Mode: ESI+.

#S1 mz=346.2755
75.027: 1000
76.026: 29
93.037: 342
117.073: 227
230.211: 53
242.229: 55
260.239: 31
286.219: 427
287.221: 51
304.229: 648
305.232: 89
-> Mass differences fit C3H6 to 304.229. Ranked ion formulas (unconfirmed): C19H40NO2S+, score 0.13. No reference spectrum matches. RT = 11.3 min

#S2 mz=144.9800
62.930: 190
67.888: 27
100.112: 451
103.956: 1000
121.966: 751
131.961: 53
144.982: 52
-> Reads as inorganic or metal-containing ion. (p = 0.80). RT = 11.3 min

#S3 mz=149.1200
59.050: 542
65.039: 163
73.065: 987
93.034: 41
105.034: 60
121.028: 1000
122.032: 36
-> Formula: undetermined. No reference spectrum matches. RT = 11.3 min

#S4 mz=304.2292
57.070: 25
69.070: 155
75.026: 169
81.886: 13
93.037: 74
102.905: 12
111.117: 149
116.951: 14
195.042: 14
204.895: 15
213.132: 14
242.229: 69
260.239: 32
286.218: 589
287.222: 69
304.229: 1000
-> By mass alone: 111.117 C8H15+, 69.070 C5H9+. Formula: undetermined. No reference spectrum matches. RT = 11.4 min

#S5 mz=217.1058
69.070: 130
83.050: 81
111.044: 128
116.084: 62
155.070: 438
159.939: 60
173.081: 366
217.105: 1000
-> Ranked ion formulas (unconfirmed): C10H17O5+, score 0.85. If right, neutral C10H16O5, [M+H]+. Assuming C10H17O5+: fragment formulas: 173.081 C8H13O4+, 155.070 C8H11O3+, 111.044 C6H7O2+, 83.050 C5H7O+, 69.070 C5H9+. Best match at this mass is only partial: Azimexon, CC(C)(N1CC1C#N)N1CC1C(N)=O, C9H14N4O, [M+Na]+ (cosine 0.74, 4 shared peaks). RT = 11.4 min

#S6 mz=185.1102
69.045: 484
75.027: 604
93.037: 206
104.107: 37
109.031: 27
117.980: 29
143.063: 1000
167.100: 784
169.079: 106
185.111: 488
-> Mass differences fit H2O to 167.100, C3H6 to 143.063. By mass alone: 69.045 C3H5N2+. Formula: undetermined. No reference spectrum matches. RT = 11.5 min

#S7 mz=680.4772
54.931: 60
72.917: 60
81.070: 85 <C6H9+>
95.086: 115 <C7H11+>
185.219: 71
238.801: 71
309.153: 72
345.739: 75
350.046: 67
439.203: 357 <C26H32O4P+>
495.265: 1000 <C30H40O4P+>
516.387: 87
551.324: 328
566.335: 94
-> [M+NH4]+ of C42H63O4P; a weak lead is Tris(2,4-di-tert-butylphenyl)phosphate, CC(C)(C)c1ccc(OP(=O)(Oc2ccc(C(C)(C)C)cc2C(C)(C)C)Oc2ccc(C(C)(C)C)cc2C(C)(C)C)c(C(C)(C)C)c1 or something close to it. (p = 0.57). RT = 11.5 min.
Structure candidates for C42H63O4P [M+NH4]+, most likely first: Tris(2,4-di-tert-butylphenyl)phosphate, CC(C)(C)c1ccc(OP(=O)(Oc2ccc(C(C)(C)C)cc2C(C)(C)C)Oc2ccc(C(C)(C)C)cc2C(C)(C)C)c(C(C)(C)C)c1 (22%) | tris(3,5-ditert-butylphenyl) phosphate, CC(C)(C)c1cc(OP(=O)(Oc2cc(C(C)(C)C)cc(C(C)(C)C)c2)Oc2cc(C(C)(C)C)cc(C(C)(C)C)c2)cc(C(C)(C)C)c1 (3%) | not listed (75%)

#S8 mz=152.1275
59.050: 92 <C3H7O+>
72.917: 42
73.065: 1000 <C4H9O+>
83.054: 38
89.060: 524 <C4H9O2+>
117.091: 64 <C6H13O2+>
135.101: 456 <C6H15O3+>
-> [M+NH4]+ of C6H14O3, probably 2-(2-Ethoxyethoxy)ethanol, CCOCCOCCO. Class: Organooxygen compounds. (p = 0.81). RT = 11.5 min.
Structure candidates for C6H14O3 [M+NH4]+, most likely first: 2-(2-Ethoxyethoxy)ethanol, CCOCCOCCO (81%) | not listed (19%)

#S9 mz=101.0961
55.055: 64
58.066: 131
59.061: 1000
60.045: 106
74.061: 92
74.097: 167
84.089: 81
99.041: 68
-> Ion formula probably C6H13O+. A better scan would help confirm this. Some main peaks are unassigned, so the spectrum may be mixed. RT = 11.5 min

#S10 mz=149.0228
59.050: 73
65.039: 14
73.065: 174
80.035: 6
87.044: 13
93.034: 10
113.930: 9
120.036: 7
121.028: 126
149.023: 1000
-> The ion is C8H5O3+. RT = 11.5 min

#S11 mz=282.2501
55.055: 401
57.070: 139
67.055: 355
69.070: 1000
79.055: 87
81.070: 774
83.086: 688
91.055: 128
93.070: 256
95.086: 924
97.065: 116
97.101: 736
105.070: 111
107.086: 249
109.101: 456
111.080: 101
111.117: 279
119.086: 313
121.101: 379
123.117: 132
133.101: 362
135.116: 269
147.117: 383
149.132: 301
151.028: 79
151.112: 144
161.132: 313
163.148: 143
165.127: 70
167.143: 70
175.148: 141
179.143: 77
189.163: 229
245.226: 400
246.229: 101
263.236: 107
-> Ion formula probably C18H33O2+. The selected precursor is its M+1 isotope peak. (p = 0.79). RT = 11.6 min

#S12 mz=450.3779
57.034: 123 <C3H5O+>
57.070: 78 <C4H9+>
63.938: 61
69.070: 89 <C5H9+>
71.086: 102 <C5H11+>
75.045: 307 <C3H7O2+>
77.915: 64
80.084: 58
81.070: 170 <C6H9+>
83.086: 74 <C6H11+>
95.086: 329 <C7H11+>
97.101: 152 <C7H13+>
124.048: 72
177.043: 78
327.851: 77
341.303: 1000
342.309: 111
385.316: 87
-> The ion is C24H52NO6+. Class: Glycerolipids. (p = 0.98). RT = 11.6 min

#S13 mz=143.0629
69.045: 454 <C3H5N2+>
75.026: 179 <C3H7S+>
79.906: 38
83.941: 43
143.063: 1000 <C6H11N2S+ (precursor)>
-> C6H11N2S+; most likely C6H10N2S as [M+H]+. No structure assigned. (p = 0.89). RT = 11.7 min

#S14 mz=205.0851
57.070: 114 <C4H9+>
63.961: 22
79.901: 21
87.044: 110 <C4H7O2+>
103.852: 26
122.075: 26
149.023: 1000 <C8H5O3+>
150.025: 34
-> [M+H-H2O]+ of C12H14O4; best candidate, uncertain: Monobutyl phthalate, CCCCOC(=O)c1ccccc1C(=O)O. (p = 0.66). RT = 11.7 min.
Structure candidates for C12H14O4 [M+H-H2O]+, most likely first: Monobutyl phthalate, CCCCOC(=O)c1ccccc1C(=O)O (66%) | not listed (34%)

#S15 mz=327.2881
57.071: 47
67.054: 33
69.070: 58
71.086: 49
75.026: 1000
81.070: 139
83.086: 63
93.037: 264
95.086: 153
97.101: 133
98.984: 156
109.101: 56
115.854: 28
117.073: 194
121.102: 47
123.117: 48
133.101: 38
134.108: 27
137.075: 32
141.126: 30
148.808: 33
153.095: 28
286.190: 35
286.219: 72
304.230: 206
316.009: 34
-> By mass alone: 109.101 C8H13+, 97.101 C7H13+, 95.086 C7H11+, 83.086 C6H11+, 81.070 C6H9+, 69.070 C5H9+. Formula: undetermined. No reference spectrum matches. RT = 11.7 min

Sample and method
Listed for the study as a whole: Bacteria, Fungi
Acquired on: Q Exactive Plus
Study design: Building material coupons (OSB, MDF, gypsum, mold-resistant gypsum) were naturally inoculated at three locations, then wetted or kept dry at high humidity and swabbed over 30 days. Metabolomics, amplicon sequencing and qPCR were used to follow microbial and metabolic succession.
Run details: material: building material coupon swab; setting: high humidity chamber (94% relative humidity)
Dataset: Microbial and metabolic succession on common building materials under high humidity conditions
Tags: metabolomics, built environment
MassIVE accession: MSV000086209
